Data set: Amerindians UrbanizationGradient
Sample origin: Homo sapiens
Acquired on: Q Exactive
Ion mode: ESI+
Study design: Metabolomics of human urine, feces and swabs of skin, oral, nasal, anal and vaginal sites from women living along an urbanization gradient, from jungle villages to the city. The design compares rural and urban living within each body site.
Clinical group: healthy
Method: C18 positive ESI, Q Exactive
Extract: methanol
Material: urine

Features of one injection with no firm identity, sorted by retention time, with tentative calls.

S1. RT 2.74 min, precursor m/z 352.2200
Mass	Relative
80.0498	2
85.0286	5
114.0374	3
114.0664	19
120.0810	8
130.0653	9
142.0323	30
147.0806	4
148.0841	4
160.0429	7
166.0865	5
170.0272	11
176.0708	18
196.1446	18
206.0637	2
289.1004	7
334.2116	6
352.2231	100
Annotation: Fragments with one fitting formula: 130.0653 C9H8N+, 120.0810 C8H10N+, 85.0286 C4H5O2+, 80.0498 C5H6N+. Often a marker: 130.0653 (indole methylene), 120.0810 (phenylalanine immonium); isomers are possible. No formula scored well. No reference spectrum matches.

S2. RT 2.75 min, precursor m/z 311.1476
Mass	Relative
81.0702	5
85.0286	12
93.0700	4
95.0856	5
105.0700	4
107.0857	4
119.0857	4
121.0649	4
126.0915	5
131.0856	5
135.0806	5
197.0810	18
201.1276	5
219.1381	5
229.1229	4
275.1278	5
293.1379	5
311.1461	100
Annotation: Neutral losses: H2O to 293.1379, 2 H2O to 275.1278. Fragments with one fitting formula: 131.0856 C10H11+, 119.0857 C9H11+, 107.0857 C8H11+, 105.0700 C8H9+, 95.0856 C7H11+, 93.0700 C7H9+, 85.0286 C4H5O2+, 81.0702 C6H9+. No formula scored well. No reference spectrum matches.

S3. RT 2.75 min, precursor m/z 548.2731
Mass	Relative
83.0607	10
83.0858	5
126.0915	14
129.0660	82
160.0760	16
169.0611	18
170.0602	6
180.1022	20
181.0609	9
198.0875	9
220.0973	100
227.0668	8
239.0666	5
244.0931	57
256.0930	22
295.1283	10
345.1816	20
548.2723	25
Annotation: Fragments with one fitting formula: 169.0611 C7H9N2O3+, 129.0660 C5H9N2O2+, 83.0858 C6H11+, 83.0607 C4H7N2+. No formula scored well. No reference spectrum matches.

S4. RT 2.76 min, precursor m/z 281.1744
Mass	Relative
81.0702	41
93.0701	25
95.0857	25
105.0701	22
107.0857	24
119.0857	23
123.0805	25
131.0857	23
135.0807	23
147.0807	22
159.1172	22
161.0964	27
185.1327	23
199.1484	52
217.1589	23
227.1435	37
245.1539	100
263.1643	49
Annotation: Neutral losses: H2O to 263.1643, 2 H2O to 245.1539, 3 H2O to 227.1435, CH2O2 + H2O to 217.1589. Fragments with one fitting formula: 159.1172 C12H15+, 131.0857 C10H11+, 119.0857 C9H11+, 107.0857 C8H11+, 105.0701 C8H9+, 95.0857 C7H11+, 93.0701 C7H9+, 81.0702 C6H9+. No formula scored well. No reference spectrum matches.

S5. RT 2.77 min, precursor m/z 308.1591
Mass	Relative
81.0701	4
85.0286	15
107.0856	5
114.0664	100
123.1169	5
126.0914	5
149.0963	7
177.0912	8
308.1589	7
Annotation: Best ion formula, uncertain: C15H22N3O4+. This spectrum alone may not be enough to confirm it. Confidence 0.53.
Annotated peaks: 308.1589 = C15H22N3O4+ (precursor); 177.0912 = C11H13O2+; 149.0963 = C10H13O+; 126.0914 = C7H12NO+; 123.1169 = C9H15+; 114.0664 = C4H8N3O+; 107.0856 = C8H11+; 85.0286 = C4H5O2+; 81.0701 = C6H9+

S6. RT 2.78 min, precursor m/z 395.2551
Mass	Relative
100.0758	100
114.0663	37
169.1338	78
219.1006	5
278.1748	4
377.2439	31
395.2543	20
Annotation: Best ion formula, uncertain: C21H35N2O5+. Confidence 0.73.
Annotated peaks: 395.2543 = C21H35N2O5+ (precursor); 377.2439 = C21H33N2O4+ loss of H2O; 278.1748 = C16H24NO3+; 169.1338 = C9H17N2O+; 100.0758 = C5H10NO+

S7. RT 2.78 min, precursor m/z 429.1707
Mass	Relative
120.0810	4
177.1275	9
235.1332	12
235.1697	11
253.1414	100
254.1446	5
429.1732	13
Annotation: No formula scored well. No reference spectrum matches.

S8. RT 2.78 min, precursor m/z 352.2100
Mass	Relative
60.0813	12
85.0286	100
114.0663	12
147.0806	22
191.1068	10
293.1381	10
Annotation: Fragments with one fitting formula: 85.0286 C4H5O2+, 60.0813 C3H10N+. Often a marker: 85.0286 (the acylcarnitine marker); isomers are possible. No formula scored well. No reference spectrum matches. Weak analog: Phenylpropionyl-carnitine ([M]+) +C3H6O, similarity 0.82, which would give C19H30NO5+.

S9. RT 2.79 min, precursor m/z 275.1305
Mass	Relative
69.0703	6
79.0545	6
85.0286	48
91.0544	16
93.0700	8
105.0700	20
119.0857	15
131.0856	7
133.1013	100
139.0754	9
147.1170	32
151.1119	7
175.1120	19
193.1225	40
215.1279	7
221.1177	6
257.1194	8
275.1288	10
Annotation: [M+H]+ of C16H19ClN2; a weak lead is chlorpheniramine, CN(C)CCC(c1ccc(Cl)cc1)c1ccccn1 or something close to it. This scan alone may not settle the call. Confidence 0.52.
Chance of each structure for C16H19ClN2 [M+H]+: chlorpheniramine, CN(C)CCC(c1ccc(Cl)cc1)c1ccccn1 25%; none of these 75%
Annotated peaks: 275.1288 = C16H20ClN2+ (precursor); 147.1170 = C11H15+; 133.1013 = C10H13+; 131.0856 = C10H11+; 119.0857 = C9H11+; 105.0700 = C8H9+; 93.0700 = C7H9+; 91.0544 = C7H7+; 79.0545 = C6H7+; 69.0703 = C5H9+

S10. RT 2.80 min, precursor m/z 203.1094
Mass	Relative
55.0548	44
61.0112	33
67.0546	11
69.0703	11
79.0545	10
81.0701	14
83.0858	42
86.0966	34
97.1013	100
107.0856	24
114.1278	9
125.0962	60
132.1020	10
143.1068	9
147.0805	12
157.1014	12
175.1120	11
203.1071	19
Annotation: Fragments with one fitting formula: 97.1013 C7H13+, 83.0858 C6H11+, 81.0701 C6H9+, 69.0703 C5H9+, 67.0546 C5H7+, 55.0548 C4H7+. No formula scored well. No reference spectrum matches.

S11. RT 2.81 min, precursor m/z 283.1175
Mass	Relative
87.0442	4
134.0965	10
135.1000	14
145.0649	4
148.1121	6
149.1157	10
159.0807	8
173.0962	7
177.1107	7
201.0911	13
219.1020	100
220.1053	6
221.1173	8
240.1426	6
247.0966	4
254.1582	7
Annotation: Best ion formula, uncertain: C14H19O6+. Confidence 0.70.
Annotated peaks: 247.0966 = C14H15O4+ loss of 2 H2O; 221.1173 = C13H17O3+ loss of CH2O3; 219.1020 = C13H15O3+ loss of CH2O2 + H2O; 201.0911 = C13H13O2+ loss of CH6O4; 173.0962 = C12H13O+; 159.0807 = C11H11O+; 145.0649 = C10H9O+; 87.0442 = C4H7O2+

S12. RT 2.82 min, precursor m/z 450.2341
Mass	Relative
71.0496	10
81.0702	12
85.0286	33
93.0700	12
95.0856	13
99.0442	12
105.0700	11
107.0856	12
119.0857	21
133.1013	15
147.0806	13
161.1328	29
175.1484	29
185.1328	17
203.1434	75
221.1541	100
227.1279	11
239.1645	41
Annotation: Best ion formula, uncertain: C20H36NO10+. Confidence 0.51.
Annotated peaks: 239.1645 = C14H23O3+; 227.1279 = C12H19O4+; 221.1541 = C14H21O2+; 203.1434 = C14H19O+; 185.1328 = C14H17+; 175.1484 = C13H19+; 161.1328 = C12H17+; 147.0806 = C10H11O+; 133.1013 = C10H13+; 119.0857 = C9H11+; 107.0856 = C8H11+; 105.0700 = C8H9+; 99.0442 = C5H7O2+; 95.0856 = C7H11+; 93.0700 = C7H9+; 85.0286 = C4H5O2+; 81.0702 = C6H9+; 71.0496 = C4H7O+

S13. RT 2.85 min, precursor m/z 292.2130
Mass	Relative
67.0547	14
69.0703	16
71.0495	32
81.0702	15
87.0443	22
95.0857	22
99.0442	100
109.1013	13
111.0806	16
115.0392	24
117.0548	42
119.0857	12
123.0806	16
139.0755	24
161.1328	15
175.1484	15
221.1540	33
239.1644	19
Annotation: A weak lead: FA 14:1;O3, C14H26O5, [M+NH4]+. Confidence 0.71.
Annotated peaks: 239.1644 = C14H23O3+ loss of 2 H2O + NH3; 221.1540 = C14H21O2+ loss of H9NO3; 175.1484 = C13H19+; 161.1328 = C12H17+; 139.0755 = C8H11O2+; 123.0806 = C8H11O+; 119.0857 = C9H11+; 117.0548 = C5H9O3+; 115.0392 = C5H7O3+; 111.0806 = C7H11O+; 109.1013 = C8H13+; 99.0442 = C5H7O2+; 95.0857 = C7H11+; 87.0443 = C4H7O2+; 81.0702 = C6H9+; 71.0495 = C4H7O+; 69.0703 = C5H9+; 67.0547 = C5H7+

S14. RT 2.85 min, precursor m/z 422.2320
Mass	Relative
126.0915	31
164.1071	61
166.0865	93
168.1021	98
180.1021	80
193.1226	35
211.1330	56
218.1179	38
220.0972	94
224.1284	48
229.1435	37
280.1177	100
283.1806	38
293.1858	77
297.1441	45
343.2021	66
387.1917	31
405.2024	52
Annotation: No formula scored well. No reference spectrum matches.

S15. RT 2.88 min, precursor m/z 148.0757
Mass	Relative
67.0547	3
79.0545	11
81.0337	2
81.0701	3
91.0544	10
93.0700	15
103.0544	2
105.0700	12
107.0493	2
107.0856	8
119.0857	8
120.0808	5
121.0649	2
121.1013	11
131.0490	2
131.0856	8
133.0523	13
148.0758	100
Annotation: C9H10NO+; most likely C9H9NO as [M+H]+. No structure assigned. Confidence 0.75.
Annotated peaks: 148.0758 = C9H10NO+ (precursor); 133.0523 = C8H7NO+•; 131.0490 = C9H7O+ loss of NH3; 121.0649 = C8H9O+ loss of HCN; 120.0808 = C8H10N+ loss of CO; 107.0493 = C7H7O+ loss of C2H3N; 105.0700 = C8H9+ loss of HNCO; 103.0544 = C8H7+ loss of CH3NO; 93.0700 = C7H9+ loss of C2HNO; 91.0544 = C7H7+ loss of C2H3NO; 81.0701 = C6H9+ loss of C3HNO; 81.0337 = C5H5O+ loss of C4H5N; 79.0545 = C6H7+ loss of C3H3NO; 67.0547 = C5H7+ loss of C4H3NO

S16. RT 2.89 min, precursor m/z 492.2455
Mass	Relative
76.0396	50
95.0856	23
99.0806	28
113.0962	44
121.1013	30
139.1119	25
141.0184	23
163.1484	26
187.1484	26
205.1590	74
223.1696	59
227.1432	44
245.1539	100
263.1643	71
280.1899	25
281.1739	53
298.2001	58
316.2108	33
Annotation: Candidate ion formulas, none certain: C22H38NO11+, score 0.55. If C22H38NO11+: fragments: 316.2108 C16H30NO5+, 298.2001 C16H28NO4+, 281.1739 C16H25O4+, 280.1899 C16H26NO3+, 263.1643 C16H23O3+, 245.1539 C16H21O2+, 227.1432 C16H19O+, 223.1696 C14H23O2+, 205.1590 C14H21O+, 187.1484 C14H19+, 163.1484 C12H19+, 141.0184 C6H5O4+, 139.1119 C9H15O+, 121.1013 C9H13+, 113.0962 C7H13O+, 99.0806 C6H11O+, 95.0856 C7H11+. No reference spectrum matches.

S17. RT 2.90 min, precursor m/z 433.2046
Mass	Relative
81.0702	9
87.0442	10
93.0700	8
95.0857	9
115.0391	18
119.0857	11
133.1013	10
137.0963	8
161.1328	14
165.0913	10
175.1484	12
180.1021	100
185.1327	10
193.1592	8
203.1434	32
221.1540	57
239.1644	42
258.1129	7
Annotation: Best ion formula, uncertain: C20H33O10+. This scan alone may not settle the call. Confidence 0.77.
Annotated peaks: 239.1644 = C14H23O3+; 221.1540 = C14H21O2+; 203.1434 = C14H19O+; 193.1592 = C13H21O+; 185.1327 = C14H17+; 175.1484 = C13H19+; 165.0913 = C10H13O2+; 161.1328 = C12H17+; 137.0963 = C9H13O+; 133.1013 = C10H13+; 119.0857 = C9H11+; 115.0391 = C5H7O3+; 95.0857 = C7H11+; 93.0700 = C7H9+; 87.0442 = C4H7O2+; 81.0702 = C6H9+

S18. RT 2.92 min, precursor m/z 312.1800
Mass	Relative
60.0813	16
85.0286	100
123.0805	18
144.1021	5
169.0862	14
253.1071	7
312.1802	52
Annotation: Best ion formula, uncertain: C16H26NO5+. Confidence 0.74.
Annotated peaks: 312.1802 = C16H26NO5+ (precursor); 253.1071 = C13H17O5+ loss of C3H9N; 169.0862 = C9H13O3+; 144.1021 = C7H14NO2+; 123.0805 = C8H11O+; 85.0286 = C4H5O2+; 60.0813 = C3H10N+

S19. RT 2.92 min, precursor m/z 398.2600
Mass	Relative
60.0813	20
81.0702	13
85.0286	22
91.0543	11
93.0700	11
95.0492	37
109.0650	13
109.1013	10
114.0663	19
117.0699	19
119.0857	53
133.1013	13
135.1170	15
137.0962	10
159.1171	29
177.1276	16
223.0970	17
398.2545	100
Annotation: Fragments with one fitting formula: 159.1171 C12H15+, 135.1170 C10H15+, 133.1013 C10H13+, 119.0857 C9H11+, 117.0699 C9H9+, 109.1013 C8H13+, 93.0700 C7H9+, 91.0543 C7H7+, 85.0286 C4H5O2+, 81.0702 C6H9+, 60.0813 C3H10N+. Often a marker: 91.0543 (benzyl or tropylium), 85.0286 (the acylcarnitine marker); isomers are possible. No formula scored well. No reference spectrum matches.

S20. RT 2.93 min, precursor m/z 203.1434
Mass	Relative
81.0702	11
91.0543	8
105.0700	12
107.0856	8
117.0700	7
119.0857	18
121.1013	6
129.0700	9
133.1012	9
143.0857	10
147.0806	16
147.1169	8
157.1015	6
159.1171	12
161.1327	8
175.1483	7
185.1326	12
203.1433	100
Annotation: Neutral losses: H2O to 185.1326, CO to 175.1483, C2H2O to 161.1327, C4H8 to 147.0806. Fragments with one fitting formula: 161.1327 C12H17+, 159.1171 C12H15+, 157.1015 C12H13+, 147.1169 C11H15+, 143.0857 C11H11+, 133.1012 C10H13+, 129.0700 C10H9+, 121.1013 C9H13+, 119.0857 C9H11+, 117.0700 C9H9+, 107.0856 C8H11+, 105.0700 C8H9+, 91.0543 C7H7+, 81.0702 C6H9+. Often a marker: 91.0543 (benzyl or tropylium); isomers are possible. No formula scored well. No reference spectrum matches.

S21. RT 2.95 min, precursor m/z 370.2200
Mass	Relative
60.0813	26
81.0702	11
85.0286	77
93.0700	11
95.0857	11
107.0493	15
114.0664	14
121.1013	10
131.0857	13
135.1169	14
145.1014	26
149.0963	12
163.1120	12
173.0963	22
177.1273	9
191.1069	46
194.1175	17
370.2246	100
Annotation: A weak lead: CAR 12:3;O2, C19H31NO6, [M+H]+. Confidence 0.50.
Annotated peaks: 370.2246 = C19H32NO6+ (precursor); 194.1175 = C11H16NO2+; 191.1069 = C12H15O2+; 177.1273 = C12H17O+; 173.0963 = C12H13O+; 163.1120 = C11H15O+; 149.0963 = C10H13O+; 145.1014 = C11H13+; 135.1169 = C10H15+; 131.0857 = C10H11+; 121.1013 = C9H13+; 107.0493 = C7H7O+; 95.0857 = C7H11+; 93.0700 = C7H9+; 85.0286 = C4H5O2+; 81.0702 = C6H9+; 60.0813 = C3H10N+

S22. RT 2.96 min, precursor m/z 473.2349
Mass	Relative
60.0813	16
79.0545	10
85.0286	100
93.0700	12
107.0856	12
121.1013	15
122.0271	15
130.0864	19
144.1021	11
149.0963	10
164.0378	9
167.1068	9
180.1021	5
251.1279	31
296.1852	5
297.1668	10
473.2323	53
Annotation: Best ion formula, uncertain: C22H37N2O7S+. Confidence 0.78.
Chance of each structure for C22H36N2O7S [M+H]+: CCC=CCC=CC(CC(=O)OC(CC(=O)[O-])C[N+](C)(C)C)SCC(NC(C)=O)C(=O)O (in silico) 13%; none of these 87%
Annotated peaks: 473.2323 = C22H37N2O7S+ (precursor); 296.1852 = C16H26NO4+; 251.1279 = C14H19O4+; 180.1021 = C10H14NO2+; 167.1068 = C10H15O2+; 164.0378 = C5H10NO3S+; 149.0963 = C10H13O+; 144.1021 = C7H14NO2+; 130.0864 = C6H12NO2+; 122.0271 = C3H8NO2S+; 121.1013 = C9H13+; 107.0856 = C8H11+; 93.0700 = C7H9+; 85.0286 = C4H5O2+; 79.0545 = C6H7+; 60.0813 = C3H10N+

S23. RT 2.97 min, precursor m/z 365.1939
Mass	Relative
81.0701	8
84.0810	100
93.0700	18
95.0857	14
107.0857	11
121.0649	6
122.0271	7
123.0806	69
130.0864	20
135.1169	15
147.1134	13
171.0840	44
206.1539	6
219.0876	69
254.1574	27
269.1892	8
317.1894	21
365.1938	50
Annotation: Neutral losses: CH4S to 317.1894. Fragments with one fitting formula: 135.1169 C10H15+, 107.0857 C8H11+, 95.0857 C7H11+, 93.0700 C7H9+, 84.0810 C5H10N+, 81.0701 C6H9+. Often a marker: 84.0810 (lysine or pipecolate immonium); isomers are possible. Candidate ion formulas, none certain: C16H33N2O3S2+, score 0.10. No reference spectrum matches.

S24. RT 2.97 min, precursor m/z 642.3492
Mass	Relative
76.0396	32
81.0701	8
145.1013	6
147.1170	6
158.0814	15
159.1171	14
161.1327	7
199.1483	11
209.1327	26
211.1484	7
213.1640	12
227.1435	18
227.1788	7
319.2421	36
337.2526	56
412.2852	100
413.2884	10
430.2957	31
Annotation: [M+H]+ of C32H51NO12; a weak lead is CC(CCC(=O)NCC(=O)O)C1CCC2C3C(O)CC4CC(OC5OC(C(=O)O)C(O)C(O)C5O)CCC4(C)C3CC(O)C12C or something close to it. Confidence 0.52.
Chance of each structure for C32H51NO12 [M+H]+: CC(CCC(=O)NCC(=O)O)C1CCC2C3C(O)CC4CC(OC5OC(C(=O)O)C(O)C(O)C5O)CCC4(C)C3CC(O)C12C 13%; CC(CCC(=O)NCC(=O)O)C1CCC2C3CCC4CC(OC5OC(C(=O)O)C(O)C(O)C5O)CC(O)C4(C)C3CC(O)C12C 4%; CC(CCC(=O)NCC(=O)O)C1CCC2C3C(O)CC4CC(O)CCC4(C)C3CC(OC3OC(C(=O)O)C(O)C(O)C3O)C12C (in silico) 3%; none of these 80%
Annotated peaks: 430.2957 = C26H40NO4+; 412.2852 = C26H38NO3+; 337.2526 = C24H33O+; 319.2421 = C24H31+; 227.1788 = C17H23+; 227.1435 = C16H19O+; 213.1640 = C16H21+; 211.1484 = C16H19+; 209.1327 = C16H17+; 199.1483 = C15H19+; 161.1327 = C12H17+; 159.1171 = C12H15+; 158.0814 = C7H12NO3+; 147.1170 = C11H15+; 145.1013 = C11H13+; 81.0701 = C6H9+; 76.0396 = C2H6NO2+

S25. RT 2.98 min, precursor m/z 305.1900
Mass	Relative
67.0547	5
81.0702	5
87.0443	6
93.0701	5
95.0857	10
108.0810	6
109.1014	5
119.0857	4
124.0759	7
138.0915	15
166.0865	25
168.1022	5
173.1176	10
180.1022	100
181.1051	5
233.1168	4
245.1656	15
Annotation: Fragments with one fitting formula: 109.1014 C8H13+, 95.0857 C7H11+, 87.0443 C4H7O2+, 81.0702 C6H9+, 67.0547 C5H7+. No formula scored well. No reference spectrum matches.
